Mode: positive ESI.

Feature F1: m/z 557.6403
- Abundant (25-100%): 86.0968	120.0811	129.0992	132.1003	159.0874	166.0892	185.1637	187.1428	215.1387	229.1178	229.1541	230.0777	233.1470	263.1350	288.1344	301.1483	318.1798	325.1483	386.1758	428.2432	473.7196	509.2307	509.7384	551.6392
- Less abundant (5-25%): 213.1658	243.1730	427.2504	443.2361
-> By mass alone: 120.0811 C8H10N+, 86.0968 C5H12N+. Commonly read as 120.0811 (phenylalanine immonium), 86.0968 (leucine or isoleucine immonium), though other structures fit. tR 250 s.

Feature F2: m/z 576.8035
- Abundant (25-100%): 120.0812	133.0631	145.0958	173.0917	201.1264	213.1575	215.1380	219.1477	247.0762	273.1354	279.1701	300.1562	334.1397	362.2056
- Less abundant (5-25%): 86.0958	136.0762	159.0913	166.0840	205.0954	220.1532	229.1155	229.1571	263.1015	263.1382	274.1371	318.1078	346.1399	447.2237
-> By mass alone: 173.0917 C7H13N2O3+, 159.0913 C10H11N2+, 136.0762 C8H10NO+, 120.0812 C8H10N+, 86.0958 C5H12N+. Commonly read as 159.0913 (tryptophan immonium), 136.0762 (tyrosine immonium), 120.0812 (phenylalanine immonium), though other structures fit. tR 253 s.

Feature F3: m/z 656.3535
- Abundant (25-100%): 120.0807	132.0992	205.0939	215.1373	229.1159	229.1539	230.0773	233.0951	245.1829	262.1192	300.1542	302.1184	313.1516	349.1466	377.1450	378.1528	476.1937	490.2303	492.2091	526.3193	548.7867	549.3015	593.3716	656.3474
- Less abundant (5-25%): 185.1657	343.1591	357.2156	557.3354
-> By mass alone: 120.0807 C8H10N+. Commonly read as 120.0807 (phenylalanine immonium), though other structures fit. tR 253 s.

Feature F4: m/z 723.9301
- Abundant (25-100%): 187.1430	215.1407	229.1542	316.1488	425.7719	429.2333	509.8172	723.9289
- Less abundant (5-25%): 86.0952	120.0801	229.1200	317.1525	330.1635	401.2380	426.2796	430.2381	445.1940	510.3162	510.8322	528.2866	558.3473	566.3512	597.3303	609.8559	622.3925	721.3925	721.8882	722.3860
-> By mass alone: 120.0801 C8H10N+. tR 255 s.

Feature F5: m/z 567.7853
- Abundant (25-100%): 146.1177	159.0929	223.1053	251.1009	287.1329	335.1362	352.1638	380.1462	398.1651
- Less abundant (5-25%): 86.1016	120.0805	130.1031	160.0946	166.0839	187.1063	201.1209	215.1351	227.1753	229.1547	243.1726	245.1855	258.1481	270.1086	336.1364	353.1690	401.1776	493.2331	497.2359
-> By mass alone: 146.1177 C7H16NO2+, 120.0805 C8H10N+. Commonly read as 120.0805 (phenylalanine immonium), though other structures fit. tR 257 s.

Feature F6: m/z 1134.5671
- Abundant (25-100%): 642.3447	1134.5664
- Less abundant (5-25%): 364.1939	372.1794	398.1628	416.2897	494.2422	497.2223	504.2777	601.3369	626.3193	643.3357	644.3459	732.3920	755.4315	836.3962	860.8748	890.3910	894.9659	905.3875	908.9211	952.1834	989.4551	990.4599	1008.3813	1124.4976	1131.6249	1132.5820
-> Best ion formula, uncertain: C54H88NO24+. tR 257 s.
Peak formulas, by exact mass: 1134.5664 C54H88NO24+ precursor; 989.4551 C47H73O22+; 836.3962 C31H66NO24+; 755.4315 C43H63O11+; 732.3920 C39H58NO12+; 644.3459 C28H54NO15+; 643.3357 C35H49NO10+•; 642.3447 C32H52NO12+; 626.3193 C24H52NO17+; 504.2777 C24H42NO10+; 497.2223 C21H37O13+; 494.2422 C18H40NO14+; 416.2897 C26H40O4+•; 398.1628 C15H28NO11+; 372.1794 C21H26NO5+; 364.1939 C16H30NO8+

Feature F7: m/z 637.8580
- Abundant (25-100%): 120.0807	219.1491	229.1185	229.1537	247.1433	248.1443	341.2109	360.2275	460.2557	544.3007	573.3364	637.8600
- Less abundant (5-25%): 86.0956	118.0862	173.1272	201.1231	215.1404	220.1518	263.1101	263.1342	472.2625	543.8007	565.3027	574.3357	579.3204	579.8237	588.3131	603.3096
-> By mass alone: 120.0807 C8H10N+, 118.0862 C5H12NO2+, 86.0956 C5H12N+. Commonly read as 120.0807 (phenylalanine immonium), 86.0956 (leucine or isoleucine immonium), though other structures fit. tR 260 s.

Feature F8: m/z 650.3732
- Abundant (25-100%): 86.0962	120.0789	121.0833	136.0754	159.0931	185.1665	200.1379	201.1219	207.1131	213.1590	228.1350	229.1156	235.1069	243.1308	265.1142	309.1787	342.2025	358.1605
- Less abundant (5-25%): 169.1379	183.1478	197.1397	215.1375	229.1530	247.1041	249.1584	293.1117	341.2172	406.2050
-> By mass alone: 136.0754 C8H10NO+, 86.0962 C5H12N+. Commonly read as 136.0754 (tyrosine immonium), 86.0962 (leucine or isoleucine immonium), though other structures fit. tR 260 s.

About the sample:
Source: Homo sapiens
MS platform: maXis
Preparation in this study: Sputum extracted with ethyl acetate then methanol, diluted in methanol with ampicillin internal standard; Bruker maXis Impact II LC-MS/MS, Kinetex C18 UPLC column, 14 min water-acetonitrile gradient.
Material: sputum
Clinical group: cystic fibrosis
Extract: ethyl acetate and methanol
Method: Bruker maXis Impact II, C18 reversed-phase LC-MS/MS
Data set: Longitudinal CF Sputum Samples
Accession: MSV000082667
